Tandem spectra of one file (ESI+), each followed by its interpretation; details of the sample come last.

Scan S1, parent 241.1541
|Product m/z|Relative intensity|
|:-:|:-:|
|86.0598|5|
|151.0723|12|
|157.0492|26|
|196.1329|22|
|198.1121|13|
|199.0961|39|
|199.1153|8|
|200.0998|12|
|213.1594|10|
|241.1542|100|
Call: Tentative composition C12H21N2O3+. Elutes at 2.9 min.

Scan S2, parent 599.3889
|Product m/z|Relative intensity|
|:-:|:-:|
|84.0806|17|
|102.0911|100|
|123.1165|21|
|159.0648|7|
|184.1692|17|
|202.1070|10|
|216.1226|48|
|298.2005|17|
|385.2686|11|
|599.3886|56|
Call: Tentative formulas, best first: C31H55N2O9+ (95% of fragment height). If C31H55N2O9+: assigned ions: 385.2686 C20H37N2O5+, 298.2005 C16H28NO4+, 216.1226 C10H18NO4+, 202.1070 C9H16NO4+, 184.1692 C11H22NO+, 159.0648 C7H11O4+, 123.1165 C9H15+, 102.0911 C5H12NO+, 84.0806 C5H10N+. Elutes at 2.9 min.

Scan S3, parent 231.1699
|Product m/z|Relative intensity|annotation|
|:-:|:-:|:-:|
|57.0701|54|C4H9+|
|58.0653|83|C3H8N+|
|80.0261|33|C5H4O+•|
|81.0698|34|C6H9+|
|102.0548|78|C4H8NO2+|
|120.0572|100|C8H8O+•|
|122.0542|74||
|123.1165|88|C9H15+|
|125.0230|40|C6H5O3+|
|186.1124|23|C9H16NO3+|
Call: Likely formula C11H19NO3 ([M+NH4]+, ion C11H23N2O3+). (p = 0.75). Elutes at 2.8 min.

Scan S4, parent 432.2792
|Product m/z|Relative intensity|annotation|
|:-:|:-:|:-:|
|87.0438|5|C4H7O2+|
|89.0595|100|C4H9O2+ (*CCOCCO)|
|133.0857|68|C6H13O3+ (*CCOCCOCCO)|
|177.1117|20|C8H17O4+ (*CCOCCOCCOCCO)|
|415.2528|22|C18H39O10+|
|416.2555|3||
Call: [M+NH4]+ of C18H38O10, probably Nonaethylene glycol, OCCOCCOCCOCCOCCOCCOCCOCCOCCO. Likely class: Organooxygen compounds. (p = 0.88). Elutes at 2.9 min.
Ranked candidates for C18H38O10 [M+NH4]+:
- Nonaethylene glycol, OCCOCCOCCOCCOCCOCCOCCOCCOCCO (0.88)
- something else (0.12)

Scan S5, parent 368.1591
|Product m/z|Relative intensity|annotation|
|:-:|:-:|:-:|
|91.0540|4|C7H7+|
|119.0490|4|C8H7O+|
|136.0755|100|C8H10NO+|
|137.0790|4||
|159.0911|11|C10H11N2+|
|188.0702|48|C11H10NO2+|
|205.0968|29|C11H13N2O2+|
|307.0597|6||
|351.1325|6|C20H19N2O4+|
|368.1589|13|C20H22N3O4+ (precursor)|
Call: Likely YW dipeptide, NC(Cc1ccc(O)cc1)C(=O)NC(Cc1c[nH]c2ccccc12)C(=O)O or a close isomer (C20H21N3O4, [M+H]+). Likely class: Carboxylic acids and derivatives. (p = 0.74). Elutes at 2.8 min.
Ranked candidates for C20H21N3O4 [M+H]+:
- YW dipeptide, NC(Cc1ccc(O)cc1)C(=O)NC(Cc1c[nH]c2ccccc12)C(=O)O (0.74)
- something else (0.26)

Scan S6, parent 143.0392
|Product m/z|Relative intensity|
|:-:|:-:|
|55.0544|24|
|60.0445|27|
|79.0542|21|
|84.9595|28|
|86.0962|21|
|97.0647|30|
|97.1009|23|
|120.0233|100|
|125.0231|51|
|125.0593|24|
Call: By mass alone: 97.0647 C6H9O+, 79.0542 C6H7+, 55.0544 C4H7+. Elutes at 2.8 min.

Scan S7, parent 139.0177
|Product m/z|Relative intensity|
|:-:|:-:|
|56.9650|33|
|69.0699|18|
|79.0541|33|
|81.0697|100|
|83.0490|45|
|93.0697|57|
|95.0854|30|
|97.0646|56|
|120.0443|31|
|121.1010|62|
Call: Unknown. Elutes at 2.8 min.

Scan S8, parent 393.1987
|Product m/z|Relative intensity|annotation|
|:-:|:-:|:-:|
|102.0913|4|C5H12NO+|
|107.0102|12|C4H4NaO2+|
|116.1068|5|C6H14NO+|
|124.0731|31|C5H11NNaO+|
|125.0208|4||
|149.0231|15|C8H5O3+|
|150.0264|8||
|208.0940|100|C9H15NNaO3+|
|209.0975|5||
|393.2015|4|C18H30N2NaO6+ (precursor)|
Call: Tentative composition C18H30N2NaO6+. (p = 0.88). Elutes at 2.8 min.

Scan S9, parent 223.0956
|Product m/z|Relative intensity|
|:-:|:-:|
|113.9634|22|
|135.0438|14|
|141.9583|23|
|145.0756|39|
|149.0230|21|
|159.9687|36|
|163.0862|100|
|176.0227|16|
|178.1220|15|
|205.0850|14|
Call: The ion is C12H15O4+. A better scan would help confirm this. Much of the strong signal is not assigned to this ion. Elutes at 2.8 min.

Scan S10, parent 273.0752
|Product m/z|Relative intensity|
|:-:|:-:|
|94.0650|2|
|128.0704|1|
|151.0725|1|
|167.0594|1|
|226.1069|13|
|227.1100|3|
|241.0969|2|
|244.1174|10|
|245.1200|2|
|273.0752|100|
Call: Tentative composition C15H13O5+. A better scan would help confirm this. Elutes at 2.9 min.

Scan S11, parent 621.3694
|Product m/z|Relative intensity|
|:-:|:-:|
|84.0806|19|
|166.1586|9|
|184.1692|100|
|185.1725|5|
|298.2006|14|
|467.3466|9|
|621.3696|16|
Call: By mass alone: 166.1586 C11H20N+, 84.0806 C5H10N+. Elutes at 2.8 min.

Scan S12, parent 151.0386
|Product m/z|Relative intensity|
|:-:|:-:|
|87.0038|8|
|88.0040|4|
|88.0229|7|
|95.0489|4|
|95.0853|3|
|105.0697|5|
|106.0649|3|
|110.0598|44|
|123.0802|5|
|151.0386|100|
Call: The ion is C8H7O3+. Possibly formed in the source. Elutes at 2.8 min.

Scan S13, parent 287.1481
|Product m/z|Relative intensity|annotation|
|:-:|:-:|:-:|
|69.0334|7|C4H5O+|
|113.0594|100|C6H9O2+|
|114.0628|4||
|157.0969|7||
|167.1176|4||
|195.1125|37||
|223.1072|12||
|241.1180|9||
|247.0279|4||
|265.0374|9||
Call: Tentatively C=C(C)C(=O)OCCOCCOCCOC(=O)C(=C)C (C14H22O6, [M+H]+). (p = 0.66). Elutes at 2.8 min.
Ranked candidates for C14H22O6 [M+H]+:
- C=C(C)C(=O)OCCOCCOCCOC(=O)C(=C)C (0.66)
- something else (0.34)

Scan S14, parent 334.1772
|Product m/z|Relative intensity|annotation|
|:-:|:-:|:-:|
|80.0260|3||
|81.0697|4||
|115.0388|3||
|120.0572|100|C5H11ClN+|
|123.1165|17|C9H15+|
|146.0727|3||
|225.0202|3||
|294.0415|14||
|334.1771|23|C16H29ClNO4+ (precursor)|
Call: Likely formula C16H28ClNO4 ([M+H]+, ion C16H29ClNO4+). (p = 0.75). Elutes at 2.9 min.
Ranked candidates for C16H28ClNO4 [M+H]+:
- CC1(C)CC(OC(=O)CCCC(=O)O)CC(C)(C)N1CCCl (in silico) (0.14)
- something else (0.86)

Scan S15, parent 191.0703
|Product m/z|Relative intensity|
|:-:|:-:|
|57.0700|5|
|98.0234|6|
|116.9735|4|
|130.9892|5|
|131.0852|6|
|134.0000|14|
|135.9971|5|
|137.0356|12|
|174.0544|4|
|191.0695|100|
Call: Reads as calcium adduct ion (CaC5H15N2O3+). (p = 0.54). Elutes at 2.9 min.

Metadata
Sample origin: Alternaria
Instrument: Q Exactive
Sample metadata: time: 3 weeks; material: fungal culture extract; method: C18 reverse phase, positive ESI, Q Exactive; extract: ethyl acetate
Title: Chemical and Genetic Fungal Diversity
